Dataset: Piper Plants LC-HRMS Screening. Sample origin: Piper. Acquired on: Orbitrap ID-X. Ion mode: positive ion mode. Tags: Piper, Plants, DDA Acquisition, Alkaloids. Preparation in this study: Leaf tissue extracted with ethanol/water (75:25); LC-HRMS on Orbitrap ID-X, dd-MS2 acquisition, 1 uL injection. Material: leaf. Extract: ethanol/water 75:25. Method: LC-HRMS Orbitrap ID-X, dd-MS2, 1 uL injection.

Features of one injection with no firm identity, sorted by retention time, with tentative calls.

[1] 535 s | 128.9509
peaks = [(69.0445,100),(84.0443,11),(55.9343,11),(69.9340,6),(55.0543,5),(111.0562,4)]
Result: Tentative composition C2H3Cl2O2+. The call may need more than this one scan. Much of the strong signal is not assigned to this ion.

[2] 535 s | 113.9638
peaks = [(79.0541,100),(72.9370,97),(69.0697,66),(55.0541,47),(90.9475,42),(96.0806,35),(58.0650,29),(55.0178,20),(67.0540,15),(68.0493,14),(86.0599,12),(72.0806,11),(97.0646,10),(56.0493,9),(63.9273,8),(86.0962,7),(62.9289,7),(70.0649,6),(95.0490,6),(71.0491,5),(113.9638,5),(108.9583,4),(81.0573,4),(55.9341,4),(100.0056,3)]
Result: No formula scored well. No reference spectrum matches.

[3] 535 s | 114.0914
peaks = [(114.0913,100,"precursor"),(72.9370,85),(79.0541,80,"C6H7+ (loss of H2O + NH3)"),(69.0697,57,"C5H9+ (loss of CH3NO)"),(55.0541,40,"C4H7+ (loss of C2H5NO)"),(90.9475,36),(96.0807,32,"C6H10N+ (loss of H2O)"),(58.0650,21,"C3H8N+ (loss of C3H4O)"),(67.0541,13,"C5H7+ (loss of CH5NO)"),(55.0178,13,"C3H3O+ (loss of C3H9N)"),(68.0494,11,"C4H6N+ (loss of C2H6O)"),(72.0806,10,"C4H10N+ (loss of C2H2O)"),(97.0647,10,"C6H9O+ (loss of NH3)"),(56.0494,7,"C3H6N+ (loss of C3H6O)"),(70.0651,7,"C4H8N+ (loss of C2H4O)"),(63.9274,6),(86.0961,5,"C5H12N+ (loss of CO)"),(86.0599,5,"C4H8NO+ (loss of C2H4)"),(95.0491,4),(71.0491,3),(104.9540,3)]
Result: Ion C6H12NO+, likely [M+H]+ of C6H11NO; structure open.
Chance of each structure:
  Caprolactam, OC1=NCCCCC1 as [M+H]+: 0.12
  Aminocaproic acid, NCCCCCC(=O)O as [M+H-H2O]+: 0.04
  Leucine, CC(C)CC(N)C(=O)O as [M+H-H2O]+: 0.04
  3-iminohexan-2-one, CCCC(=N)C(C)=O as [M+H]+: 0.03
  other: 0.77

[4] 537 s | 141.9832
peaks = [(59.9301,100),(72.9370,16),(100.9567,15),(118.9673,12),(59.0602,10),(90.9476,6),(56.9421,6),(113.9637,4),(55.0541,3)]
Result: Likely inorganic or metal-containing ion.

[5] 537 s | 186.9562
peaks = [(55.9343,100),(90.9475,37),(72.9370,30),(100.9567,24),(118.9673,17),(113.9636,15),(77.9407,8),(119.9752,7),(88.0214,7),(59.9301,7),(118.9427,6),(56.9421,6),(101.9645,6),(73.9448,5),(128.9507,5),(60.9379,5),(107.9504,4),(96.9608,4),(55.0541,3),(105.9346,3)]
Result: Likely inorganic or metal-containing ion.

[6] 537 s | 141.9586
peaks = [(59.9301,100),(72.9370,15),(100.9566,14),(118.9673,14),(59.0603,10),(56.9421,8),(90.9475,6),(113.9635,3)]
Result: Likely inorganic or metal-containing ion.

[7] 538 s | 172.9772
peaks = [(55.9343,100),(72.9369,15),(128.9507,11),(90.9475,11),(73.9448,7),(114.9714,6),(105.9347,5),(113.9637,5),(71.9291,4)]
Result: Likely inorganic or metal-containing ion.

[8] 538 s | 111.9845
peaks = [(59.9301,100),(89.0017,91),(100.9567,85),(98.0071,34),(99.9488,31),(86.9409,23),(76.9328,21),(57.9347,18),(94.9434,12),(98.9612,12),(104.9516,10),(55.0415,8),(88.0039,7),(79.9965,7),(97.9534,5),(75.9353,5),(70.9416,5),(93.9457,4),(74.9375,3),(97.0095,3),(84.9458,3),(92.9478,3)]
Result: Likely inorganic or metal-containing ion.

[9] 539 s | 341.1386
peaks = [(135.0439,100,"C8H7O2+"),(133.0646,21,"C9H9O+"),(131.0488,15,"C9H7O+"),(149.0595,13,"C9H9O2+"),(154.1226,12),(161.0596,11,"C10H9O2+"),(163.0753,10,"C10H11O2+"),(137.0595,8,"C8H9O2+"),(105.0698,5,"C8H9+"),(121.0639,4,"C8H9O+"),(187.0759,4,"C12H11O2+"),(134.0357,4),(165.0541,4),(123.0434,4),(109.1009,4),(147.0448,3)]
Result: Ion C20H21O5+, likely [M+H]+ of C20H20O5; structure open.
Chance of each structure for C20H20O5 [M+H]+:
  Futoenone, COC1=CC23CC(CC(c4ccc5c(c4)OCO5)C2C)OC3=CC1=O: 0.08
  c1cc(CC2COCC2Cc2ccc3c(c2)OCO3)c2c(c1)OCO2: 0.04
  Zuonin A, CC1C(c2ccc3c(c2)OCO3)OC(c2ccc3c(c2)OCO3)C1C: 0.04
  C=CCC1(C(C)Cc2ccc3c(c2)OCO3)C=C2OCOC2=CC1=O: 0.04
  other: 0.80

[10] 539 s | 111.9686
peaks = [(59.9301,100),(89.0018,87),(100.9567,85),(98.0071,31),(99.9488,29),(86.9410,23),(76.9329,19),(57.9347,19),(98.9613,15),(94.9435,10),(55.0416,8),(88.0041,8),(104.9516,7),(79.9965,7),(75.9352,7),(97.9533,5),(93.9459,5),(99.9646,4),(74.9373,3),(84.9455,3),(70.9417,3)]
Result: Likely inorganic or metal-containing ion.

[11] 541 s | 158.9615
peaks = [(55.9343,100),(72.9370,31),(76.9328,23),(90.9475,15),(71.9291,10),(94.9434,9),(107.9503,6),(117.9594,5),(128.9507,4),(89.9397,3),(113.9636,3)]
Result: Likely inorganic or metal-containing ion.

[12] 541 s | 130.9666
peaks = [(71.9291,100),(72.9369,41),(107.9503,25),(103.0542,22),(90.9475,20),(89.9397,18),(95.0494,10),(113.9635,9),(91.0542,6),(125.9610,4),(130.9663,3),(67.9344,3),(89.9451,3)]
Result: Likely inorganic or metal-containing ion.

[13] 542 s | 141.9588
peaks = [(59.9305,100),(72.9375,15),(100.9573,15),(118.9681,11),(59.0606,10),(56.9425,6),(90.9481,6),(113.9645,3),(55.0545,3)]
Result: Likely inorganic or metal-containing ion.

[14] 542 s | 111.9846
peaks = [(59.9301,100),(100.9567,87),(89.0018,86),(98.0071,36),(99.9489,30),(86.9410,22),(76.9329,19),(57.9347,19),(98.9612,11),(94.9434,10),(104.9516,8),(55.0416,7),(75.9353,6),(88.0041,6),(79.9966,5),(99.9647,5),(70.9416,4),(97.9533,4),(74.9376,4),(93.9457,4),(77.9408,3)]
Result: Likely inorganic or metal-containing ion.

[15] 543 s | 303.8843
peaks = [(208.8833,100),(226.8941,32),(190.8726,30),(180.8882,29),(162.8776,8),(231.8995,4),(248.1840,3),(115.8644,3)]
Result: Likely inorganic or metal-containing ion.

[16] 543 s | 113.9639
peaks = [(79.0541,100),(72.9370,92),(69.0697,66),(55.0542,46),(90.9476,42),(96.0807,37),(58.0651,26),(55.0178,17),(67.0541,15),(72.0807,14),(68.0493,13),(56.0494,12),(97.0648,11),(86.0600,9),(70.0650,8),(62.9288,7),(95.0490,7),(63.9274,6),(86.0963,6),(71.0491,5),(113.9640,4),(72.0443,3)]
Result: No formula scored well. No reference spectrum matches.

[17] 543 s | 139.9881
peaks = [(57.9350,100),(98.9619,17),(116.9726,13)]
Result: Likely inorganic or metal-containing ion.

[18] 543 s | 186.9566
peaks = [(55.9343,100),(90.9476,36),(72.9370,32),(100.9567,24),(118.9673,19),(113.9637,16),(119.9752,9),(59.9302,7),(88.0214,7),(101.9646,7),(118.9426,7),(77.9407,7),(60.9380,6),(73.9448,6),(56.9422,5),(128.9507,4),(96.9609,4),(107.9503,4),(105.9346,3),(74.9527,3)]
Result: Likely inorganic or metal-containing ion.

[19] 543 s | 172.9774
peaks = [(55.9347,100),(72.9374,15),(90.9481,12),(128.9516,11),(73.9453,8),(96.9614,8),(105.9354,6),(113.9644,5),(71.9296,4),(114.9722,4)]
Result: Likely inorganic or metal-containing ion.
